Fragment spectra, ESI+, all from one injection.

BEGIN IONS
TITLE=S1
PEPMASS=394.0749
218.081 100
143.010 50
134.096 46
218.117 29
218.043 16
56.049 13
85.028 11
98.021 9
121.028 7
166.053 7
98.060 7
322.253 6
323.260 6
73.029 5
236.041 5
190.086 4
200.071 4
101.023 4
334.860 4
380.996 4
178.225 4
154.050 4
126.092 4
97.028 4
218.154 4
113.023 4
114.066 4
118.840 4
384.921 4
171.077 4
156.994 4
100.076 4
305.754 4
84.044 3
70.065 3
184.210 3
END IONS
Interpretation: Ion C15H17NNaO10+, likely [M+Na]+ of C15H17NO10; structure open. (p = 0.87). Energy setting: 50.
Peak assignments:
56.049 = C3H6N+
73.029 = C3H5O2+
85.028 = C4H5O2+
98.021 = C2H5NNaO2+
98.060 = C5H8NO+
101.023 = C4H5O3+
121.028 = C7H5O2+
126.092 = C7H12NO+
134.096 = C9H12N+
143.010 = C7H4NaO2+
154.050 = C7H8NO3+
190.086 = C11H12NO2+
200.071 = C12H10NO2+
218.043 = C9H9NNaO4+
218.081 = C12H12NO3+
236.041 = C7H10NO8+
Candidates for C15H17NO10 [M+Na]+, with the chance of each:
O=C(O)CNC(=O)c1ccccc1OC1OC(C(=O)O)C(O)C(O)C1O (0.10)
other (0.90)

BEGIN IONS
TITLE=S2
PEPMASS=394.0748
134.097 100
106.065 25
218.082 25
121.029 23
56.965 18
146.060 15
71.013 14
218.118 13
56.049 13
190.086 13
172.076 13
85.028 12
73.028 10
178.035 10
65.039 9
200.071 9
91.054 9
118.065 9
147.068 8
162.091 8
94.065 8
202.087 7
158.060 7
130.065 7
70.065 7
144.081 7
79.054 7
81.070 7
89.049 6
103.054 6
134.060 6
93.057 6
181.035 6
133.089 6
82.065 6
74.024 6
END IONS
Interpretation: Ion C15H17NNaO10+, likely [M+Na]+ of C15H17NO10; structure open. A better scan would help confirm this. (p = 0.92). Energy setting: 80.
Peak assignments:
56.049 = C3H6N+
65.039 = C5H5+
70.065 = C4H8N+
71.013 = C3H3O2+
73.028 = C3H5O2+
74.024 = C2H4NO2+
79.054 = C6H7+
81.070 = C6H9+
82.065 = C5H8N+
85.028 = C4H5O2+
91.054 = C7H7+
94.065 = C6H8N+
103.054 = C8H7+
106.065 = C7H8N+
118.065 = C8H8N+
121.029 = C7H5O2+
130.065 = C9H8N+
134.060 = C8H8NO+
134.097 = C9H12N+
144.081 = C10H10N+
146.060 = C9H8NO+
158.060 = C10H8NO+
162.091 = C10H12NO+
172.076 = C11H10NO+
178.035 = C5H8NO6+
181.035 = C5H9O7+
190.086 = C11H12NO2+
200.071 = C12H10NO2+
202.087 = C12H12NO2+
218.082 = C12H12NO3+
Candidates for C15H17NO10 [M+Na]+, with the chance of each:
O=C(O)CNC(=O)c1ccccc1OC1OC(C(=O)O)C(O)C(O)C1O (0.14)
salicyluric beta-glucuronide, O=C(CNC(=O)c1ccccc1O)OC1OC(C(=O)O)C(O)C(O)C1O (0.05)
other (0.81)

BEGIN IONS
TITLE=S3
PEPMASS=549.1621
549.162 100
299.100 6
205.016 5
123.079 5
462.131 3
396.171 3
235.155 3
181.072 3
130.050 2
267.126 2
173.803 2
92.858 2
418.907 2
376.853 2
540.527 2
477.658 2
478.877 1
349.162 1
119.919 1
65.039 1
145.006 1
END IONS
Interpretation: Fragments with one fitting formula: 130.050 C5H8NO3+, 65.039 C5H5+. No formula scored well. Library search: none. Energy setting: 20.

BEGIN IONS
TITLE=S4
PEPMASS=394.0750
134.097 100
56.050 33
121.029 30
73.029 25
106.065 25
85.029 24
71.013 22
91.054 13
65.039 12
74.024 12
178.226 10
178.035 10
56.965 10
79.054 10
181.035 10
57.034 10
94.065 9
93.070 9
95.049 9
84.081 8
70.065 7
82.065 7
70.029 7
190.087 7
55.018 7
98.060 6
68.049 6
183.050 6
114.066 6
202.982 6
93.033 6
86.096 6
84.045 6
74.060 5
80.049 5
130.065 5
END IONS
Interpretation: Ion C15H17NNaO10+, likely [M+Na]+ of C15H17NO10; structure open. A better scan would help confirm this. (p = 0.92). Energy setting: 80.
Peak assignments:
55.018 = C3H3O+
56.050 = C3H6N+
57.034 = C3H5O+
65.039 = C5H5+
68.049 = C4H6N+
70.029 = C3H4NO+
70.065 = C4H8N+
71.013 = C3H3O2+
73.029 = C3H5O2+
74.024 = C2H4NO2+
74.060 = C3H8NO+
79.054 = C6H7+
80.049 = C5H6N+
82.065 = C5H8N+
84.045 = C4H6NO+
84.081 = C5H10N+
85.029 = C4H5O2+
86.096 = C5H12N+
91.054 = C7H7+
93.033 = C6H5O+
93.070 = C7H9+
94.065 = C6H8N+
95.049 = C6H7O+
98.060 = C5H8NO+
106.065 = C7H8N+
121.029 = C7H5O2+
130.065 = C9H8N+
134.097 = C9H12N+
178.035 = C5H8NO6+
181.035 = C5H9O7+
183.050 = C5H11O7+
190.087 = C11H12NO2+
Candidates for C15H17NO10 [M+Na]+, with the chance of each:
O=C(O)CNC(=O)c1ccccc1OC1OC(C(=O)O)C(O)C(O)C1O (0.14)
salicyluric beta-glucuronide, O=C(CNC(=O)c1ccccc1O)OC1OC(C(=O)O)C(O)C(O)C1O (0.05)
other (0.81)

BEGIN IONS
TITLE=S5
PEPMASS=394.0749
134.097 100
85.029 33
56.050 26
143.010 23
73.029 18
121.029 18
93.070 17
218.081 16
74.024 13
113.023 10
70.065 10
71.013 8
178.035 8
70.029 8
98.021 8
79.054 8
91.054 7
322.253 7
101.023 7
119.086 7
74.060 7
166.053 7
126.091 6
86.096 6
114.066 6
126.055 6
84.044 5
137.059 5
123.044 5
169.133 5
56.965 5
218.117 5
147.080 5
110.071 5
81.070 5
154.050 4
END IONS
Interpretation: Ion C15H17NNaO10+, likely [M+Na]+ of C15H17NO10; structure open. (p = 0.87). Energy setting: 60.
Peak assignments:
56.050 = C3H6N+
70.029 = C3H4NO+
70.065 = C4H8N+
71.013 = C3H3O2+
73.029 = C3H5O2+
74.024 = C2H4NO2+
74.060 = C3H8NO+
79.054 = C6H7+
81.070 = C6H9+
84.044 = C4H6NO+
85.029 = C4H5O2+
86.096 = C5H12N+
91.054 = C7H7+
93.070 = C7H9+
98.021 = C2H5NNaO2+
101.023 = C4H5O3+
113.023 = C5H5O3+
119.086 = C9H11+
121.029 = C7H5O2+
123.044 = C7H7O2+
126.055 = C6H8NO2+
126.091 = C7H12NO+
134.097 = C9H12N+
137.059 = C8H9O2+
143.010 = C7H4NaO2+
147.080 = C10H11O+
154.050 = C7H8NO3+
178.035 = C5H8NO6+
218.081 = C12H12NO3+
Candidates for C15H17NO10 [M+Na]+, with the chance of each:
O=C(O)CNC(=O)c1ccccc1OC1OC(C(=O)O)C(O)C(O)C1O (0.10)
other (0.90)

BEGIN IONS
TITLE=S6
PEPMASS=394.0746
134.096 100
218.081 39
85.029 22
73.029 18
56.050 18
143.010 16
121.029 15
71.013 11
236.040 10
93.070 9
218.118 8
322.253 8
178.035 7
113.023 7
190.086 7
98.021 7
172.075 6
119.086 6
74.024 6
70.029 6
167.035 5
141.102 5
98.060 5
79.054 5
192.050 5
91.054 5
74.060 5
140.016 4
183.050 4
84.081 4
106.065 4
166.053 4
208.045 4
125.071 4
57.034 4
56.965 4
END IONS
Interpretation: Ion C15H17NNaO10+, likely [M+Na]+ of C15H17NO10; structure open. (p = 0.88). Energy setting: 60.
Peak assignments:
56.050 = C3H6N+
70.029 = C3H4NO+
71.013 = C3H3O2+
73.029 = C3H5O2+
74.024 = C2H4NO2+
74.060 = C3H8NO+
79.054 = C6H7+
84.081 = C5H10N+
85.029 = C4H5O2+
91.054 = C7H7+
93.070 = C7H9+
98.021 = C2H5NNaO2+
98.060 = C5H8NO+
106.065 = C7H8N+
113.023 = C5H5O3+
119.086 = C9H11+
121.029 = C7H5O2+
134.096 = C9H12N+
143.010 = C7H4NaO2+
167.035 = C8H7O4+
172.075 = C11H10NO+
178.035 = C5H8NO6+
183.050 = C5H11O7+
190.086 = C11H12NO2+
192.050 = C6H10NO6+
218.081 = C12H12NO3+
236.040 = C7H10NO8+
Candidates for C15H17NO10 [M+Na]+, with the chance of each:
O=C(O)CNC(=O)c1ccccc1OC1OC(C(=O)O)C(O)C(O)C1O (0.10)
other (0.90)

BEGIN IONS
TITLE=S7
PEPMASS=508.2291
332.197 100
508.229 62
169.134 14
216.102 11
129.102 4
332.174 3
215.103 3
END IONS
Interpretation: Neutral losses: C6H8O6 to 332.197. Fragments with one fitting formula: 169.134 C9H17N2O+. Tentative formulas, best first: C24H34N3O9+ (score 0.21, explains 58%). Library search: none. Energy setting: 20.

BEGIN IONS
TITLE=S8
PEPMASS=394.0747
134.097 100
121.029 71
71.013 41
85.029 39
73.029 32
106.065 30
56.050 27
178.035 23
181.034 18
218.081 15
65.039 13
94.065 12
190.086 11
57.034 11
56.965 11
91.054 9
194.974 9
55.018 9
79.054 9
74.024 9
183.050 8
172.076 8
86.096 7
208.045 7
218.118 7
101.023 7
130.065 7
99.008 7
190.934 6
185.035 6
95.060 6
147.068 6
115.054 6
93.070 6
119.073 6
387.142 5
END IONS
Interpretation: Ion C15H17NNaO10+, likely [M+Na]+ of C15H17NO10; structure open. A better scan would help confirm this. (p = 0.92). Energy setting: 80.
Peak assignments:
55.018 = C3H3O+
56.050 = C3H6N+
57.034 = C3H5O+
65.039 = C5H5+
71.013 = C3H3O2+
73.029 = C3H5O2+
74.024 = C2H4NO2+
79.054 = C6H7+
85.029 = C4H5O2+
86.096 = C5H12N+
91.054 = C7H7+
93.070 = C7H9+
94.065 = C6H8N+
99.008 = C4H3O3+
101.023 = C4H5O3+
106.065 = C7H8N+
115.054 = C9H7+
121.029 = C7H5O2+
130.065 = C9H8N+
134.097 = C9H12N+
172.076 = C11H10NO+
178.035 = C5H8NO6+
181.034 = C5H9O7+
183.050 = C5H11O7+
190.086 = C11H12NO2+
208.045 = C6H10NO7+
218.081 = C12H12NO3+
Candidates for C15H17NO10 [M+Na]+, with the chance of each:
O=C(O)CNC(=O)c1ccccc1OC1OC(C(=O)O)C(O)C(O)C1O (0.14)
salicyluric beta-glucuronide, O=C(CNC(=O)c1ccccc1O)OC1OC(C(=O)O)C(O)C(O)C1O (0.05)
other (0.81)

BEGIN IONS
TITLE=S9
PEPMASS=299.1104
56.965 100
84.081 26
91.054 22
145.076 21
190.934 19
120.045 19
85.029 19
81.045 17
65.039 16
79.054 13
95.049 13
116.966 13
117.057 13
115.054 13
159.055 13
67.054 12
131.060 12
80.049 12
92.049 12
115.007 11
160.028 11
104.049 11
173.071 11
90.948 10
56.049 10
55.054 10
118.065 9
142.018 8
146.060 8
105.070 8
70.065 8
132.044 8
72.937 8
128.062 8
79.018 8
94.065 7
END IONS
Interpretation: Fragments with one fitting formula: 173.071 C10H9N2O+, 159.055 C9H7N2O+, 146.060 C9H8NO+, 145.076 C9H9N2+, 132.044 C8H6NO+, 131.060 C8H7N2+, 118.065 C8H8N+, 115.054 C9H7+, 105.070 C8H9+, 104.049 C7H6N+, 95.049 C6H7O+, 94.065 C6H8N+, 92.049 C6H6N+, 91.054 C7H7+, 85.029 C4H5O2+, 84.081 C5H10N+, 81.045 C4H5N2+, 80.049 C5H6N+, 79.054 C6H7+, 79.018 C5H3O+, 70.065 C4H8N+, 67.054 C5H7+, 65.039 C5H5+, 56.049 C3H6N+, 55.054 C4H7+. No formula scored well. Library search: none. Energy setting: 80.

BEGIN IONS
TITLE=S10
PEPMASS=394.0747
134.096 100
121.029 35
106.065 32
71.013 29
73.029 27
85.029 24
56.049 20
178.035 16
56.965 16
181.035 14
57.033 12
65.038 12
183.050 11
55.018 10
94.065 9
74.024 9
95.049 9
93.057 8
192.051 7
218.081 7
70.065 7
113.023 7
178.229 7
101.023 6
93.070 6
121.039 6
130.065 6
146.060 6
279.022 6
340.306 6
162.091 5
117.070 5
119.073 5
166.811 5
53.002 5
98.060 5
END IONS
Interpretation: Ion C15H17NNaO10+, likely [M+Na]+ of C15H17NO10; structure open. A better scan would help confirm this. (p = 0.92). Energy setting: 80.
Peak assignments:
53.002 = C3HO+
55.018 = C3H3O+
56.049 = C3H6N+
57.033 = C3H5O+
65.038 = C5H5+
70.065 = C4H8N+
71.013 = C3H3O2+
73.029 = C3H5O2+
74.024 = C2H4NO2+
85.029 = C4H5O2+
93.070 = C7H9+
94.065 = C6H8N+
95.049 = C6H7O+
98.060 = C5H8NO+
101.023 = C4H5O3+
106.065 = C7H8N+
113.023 = C5H5O3+
117.070 = C9H9+
121.029 = C7H5O2+
130.065 = C9H8N+
134.096 = C9H12N+
146.060 = C9H8NO+
162.091 = C10H12NO+
178.035 = C5H8NO6+
181.035 = C5H9O7+
183.050 = C5H11O7+
192.051 = C6H10NO6+
218.081 = C12H12NO3+
Candidates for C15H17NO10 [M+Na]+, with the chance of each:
O=C(O)CNC(=O)c1ccccc1OC1OC(C(=O)O)C(O)C(O)C1O (0.14)
salicyluric beta-glucuronide, O=C(CNC(=O)c1ccccc1O)OC1OC(C(=O)O)C(O)C(O)C1O (0.05)
other (0.81)

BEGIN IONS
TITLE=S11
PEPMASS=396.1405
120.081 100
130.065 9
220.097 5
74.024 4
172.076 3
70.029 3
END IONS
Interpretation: Tentative formulas, best first: C17H22N3O8+ (score 0.77, explains 87%). Top candidate: [M+H]+ of C17H21N3O8. Assuming C17H22N3O8+: peaks explained: 220.097 C12H14NO3+, 130.065 C9H8N+, 120.081 C8H10N+, 74.024 C2H4NO2+. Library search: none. Energy setting: 50.

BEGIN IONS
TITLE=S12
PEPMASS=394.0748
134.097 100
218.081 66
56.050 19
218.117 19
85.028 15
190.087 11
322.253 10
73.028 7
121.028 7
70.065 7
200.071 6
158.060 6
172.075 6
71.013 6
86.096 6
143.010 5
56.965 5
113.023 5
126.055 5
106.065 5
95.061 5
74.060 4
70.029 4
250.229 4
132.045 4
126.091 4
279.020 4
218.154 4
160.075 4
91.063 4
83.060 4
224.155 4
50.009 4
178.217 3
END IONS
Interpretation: Ion C15H17NNaO10+, likely [M+Na]+ of C15H17NO10; structure open. (p = 0.86). Energy setting: 60.
Peak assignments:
56.050 = C3H6N+
70.029 = C3H4NO+
70.065 = C4H8N+
71.013 = C3H3O2+
73.028 = C3H5O2+
74.060 = C3H8NO+
85.028 = C4H5O2+
86.096 = C5H12N+
106.065 = C7H8N+
113.023 = C5H5O3+
121.028 = C7H5O2+
126.055 = C6H8NO2+
126.091 = C7H12NO+
132.045 = C8H6NO+
134.097 = C9H12N+
143.010 = C7H4NaO2+
158.060 = C10H8NO+
172.075 = C11H10NO+
190.087 = C11H12NO2+
200.071 = C12H10NO2+
218.081 = C12H12NO3+
Candidates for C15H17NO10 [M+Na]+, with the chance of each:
O=C(O)CNC(=O)c1ccccc1OC1OC(C(=O)O)C(O)C(O)C1O (0.10)
other (0.90)

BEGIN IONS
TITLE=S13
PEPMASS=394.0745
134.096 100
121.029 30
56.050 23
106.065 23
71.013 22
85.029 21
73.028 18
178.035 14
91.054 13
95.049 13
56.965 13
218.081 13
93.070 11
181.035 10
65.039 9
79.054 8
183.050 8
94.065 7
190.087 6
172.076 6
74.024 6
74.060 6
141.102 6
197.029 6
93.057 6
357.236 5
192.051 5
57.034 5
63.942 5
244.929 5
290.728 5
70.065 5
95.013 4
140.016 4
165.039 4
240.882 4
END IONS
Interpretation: Ion C15H17NNaO10+, likely [M+Na]+ of C15H17NO10; structure open. A better scan would help confirm this. (p = 0.92). Energy setting: 80.
Peak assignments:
56.050 = C3H6N+
57.034 = C3H5O+
65.039 = C5H5+
70.065 = C4H8N+
71.013 = C3H3O2+
73.028 = C3H5O2+
74.024 = C2H4NO2+
74.060 = C3H8NO+
79.054 = C6H7+
85.029 = C4H5O2+
91.054 = C7H7+
93.070 = C7H9+
94.065 = C6H8N+
95.013 = C5H3O2+
95.049 = C6H7O+
106.065 = C7H8N+
121.029 = C7H5O2+
134.096 = C9H12N+
165.039 = C5H9O6+
172.076 = C11H10NO+
178.035 = C5H8NO6+
181.035 = C5H9O7+
183.050 = C5H11O7+
190.087 = C11H12NO2+
192.051 = C6H10NO6+
197.029 = C5H9O8+
218.081 = C12H12NO3+
Candidates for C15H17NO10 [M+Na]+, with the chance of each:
O=C(O)CNC(=O)c1ccccc1OC1OC(C(=O)O)C(O)C(O)C1O (0.14)
salicyluric beta-glucuronide, O=C(CNC(=O)c1ccccc1O)OC1OC(C(=O)O)C(O)C(O)C1O (0.05)
other (0.81)

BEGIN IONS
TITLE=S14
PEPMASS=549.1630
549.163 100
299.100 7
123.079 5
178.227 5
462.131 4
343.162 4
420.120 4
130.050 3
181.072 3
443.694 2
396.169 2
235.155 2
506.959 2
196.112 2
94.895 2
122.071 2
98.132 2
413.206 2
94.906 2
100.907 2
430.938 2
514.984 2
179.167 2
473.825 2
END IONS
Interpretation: Neutral losses: C5H7NO3 to 420.120. Fragments with one fitting formula: 130.050 C5H8NO3+, 122.071 C6H8N3+. No formula scored well. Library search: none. Energy setting: 20.

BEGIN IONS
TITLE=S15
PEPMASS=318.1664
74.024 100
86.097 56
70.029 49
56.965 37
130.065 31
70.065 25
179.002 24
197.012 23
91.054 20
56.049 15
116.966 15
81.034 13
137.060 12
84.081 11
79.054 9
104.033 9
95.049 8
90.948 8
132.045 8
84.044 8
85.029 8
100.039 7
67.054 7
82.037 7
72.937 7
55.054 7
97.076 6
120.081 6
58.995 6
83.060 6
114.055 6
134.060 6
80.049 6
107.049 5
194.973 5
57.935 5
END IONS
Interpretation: Ion C13H24N3O6+, likely [M+H]+ of C13H23N3O6; structure open. Class: Polypeptides. A better scan would help confirm this. (p = 0.93). Energy setting: 80.
Peak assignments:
55.054 = C4H7+
56.049 = C3H6N+
67.054 = C5H7+
70.029 = C3H4NO+
70.065 = C4H8N+
74.024 = C2H4NO2+
79.054 = C6H7+
80.049 = C5H6N+
81.034 = C5H5O+
83.060 = C4H7N2+
84.044 = C4H6NO+
84.081 = C5H10N+
85.029 = C4H5O2+
86.097 = C5H12N+
91.054 = C7H7+
95.049 = C6H7O+
97.076 = C5H9N2+
100.039 = C4H6NO2+
107.049 = C7H7O+
114.055 = C5H8NO2+
120.081 = C8H10N+
130.065 = C9H8N+
132.045 = C8H6NO+
134.060 = C8H8NO+
137.060 = C8H9O2+
Candidates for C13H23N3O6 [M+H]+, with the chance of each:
Asp-Ala-Leu, CC(C)CC(NC(=O)C(C)NC(=O)C(N)CC(=O)O)C(=O)O (0.16)
Asp-Ala-Ile, CCC(C)C(NC(=O)C(C)NC(=O)C(N)CC(=O)O)C(=O)O (0.10)
other (0.74)

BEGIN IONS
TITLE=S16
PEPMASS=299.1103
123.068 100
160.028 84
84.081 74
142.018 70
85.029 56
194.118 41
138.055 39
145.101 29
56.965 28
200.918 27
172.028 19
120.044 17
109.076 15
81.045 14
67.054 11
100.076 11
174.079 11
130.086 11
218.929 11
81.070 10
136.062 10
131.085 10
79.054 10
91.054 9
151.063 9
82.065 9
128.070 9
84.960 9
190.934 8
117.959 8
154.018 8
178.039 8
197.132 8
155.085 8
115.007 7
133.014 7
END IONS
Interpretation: Fragments with one fitting formula: 155.085 C12H11+, 145.101 C11H13+, 138.055 C7H8NO2+, 136.062 C5H6N5+, 131.085 C10H11+, 130.086 C6H12NO2+, 120.044 C7H6NO+, 109.076 C6H9N2+, 100.076 C5H10NO+, 91.054 C7H7+, 85.029 C4H5O2+, 84.081 C5H10N+, 82.065 C5H8N+, 81.070 C6H9+, 81.045 C4H5N2+, 79.054 C6H7+, 67.054 C5H7+. No formula scored well. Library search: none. Energy setting: 50.

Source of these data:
Source given for the study: Homo sapiens
Dataset: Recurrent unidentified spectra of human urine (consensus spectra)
